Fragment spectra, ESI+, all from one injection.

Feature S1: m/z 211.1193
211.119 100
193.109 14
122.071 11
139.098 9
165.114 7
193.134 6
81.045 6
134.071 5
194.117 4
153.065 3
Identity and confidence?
Tentative composition C9H15N4O2+. Eluted at 0.9 min.
Chance of each structure for C9H14N4O2 [M+H]+: Cc1nc(N)nc(NC(=O)C(C)O)c1C (in silico) (13%) | none of these (87%)
Assigned peaks: 81.045 = C4H5N2+ | 122.071 = C6H8N3+ (loss of C3H7NO2) | 134.071 = C7H8N3+ (loss of C2H7NO2) | 139.098 = C6H11N4+ (loss of C3H4O2) | 153.065 = C7H9N2O2+ (loss of C2H6N2) | 165.114 = C8H13N4+ (loss of CH2O2) | 211.119 = precursor

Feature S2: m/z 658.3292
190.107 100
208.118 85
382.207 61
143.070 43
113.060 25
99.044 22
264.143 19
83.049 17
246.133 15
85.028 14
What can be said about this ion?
Candidate ion formulas, none certain: C28H52NO16+ (score 0.57, explains 100%). The first would be C28H48O16 as [M+NH4]+. Under C28H52NO16+: peaks explained: 382.207 C16H32NO9+, 264.143 C11H22NO6+, 246.133 C11H20NO5+, 208.118 C8H18NO5+, 190.107 C8H16NO4+, 143.070 C7H11O3+, 113.060 C6H9O2+, 99.044 C5H7O2+, 85.028 C4H5O2+, 83.049 C5H7O+. Eluted at 0.8 min.

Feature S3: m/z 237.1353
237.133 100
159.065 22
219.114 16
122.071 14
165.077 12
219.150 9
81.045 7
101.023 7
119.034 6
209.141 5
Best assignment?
Neutral losses: CO to 209.141. Small ions: 122.071 C6H8N3+, 119.034 C4H7O4+, 81.045 C4H5N2+. Eluted at 0.7 min.

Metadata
Source given for the study: environmental samples
MS platform: Q Exactive
Material: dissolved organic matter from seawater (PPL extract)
Extract: solid phase extraction (PPL), methanol
Method: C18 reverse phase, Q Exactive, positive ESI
Dataset: Lab ETNP 2017 and 2018
Tags: DOM, marine metabolomes
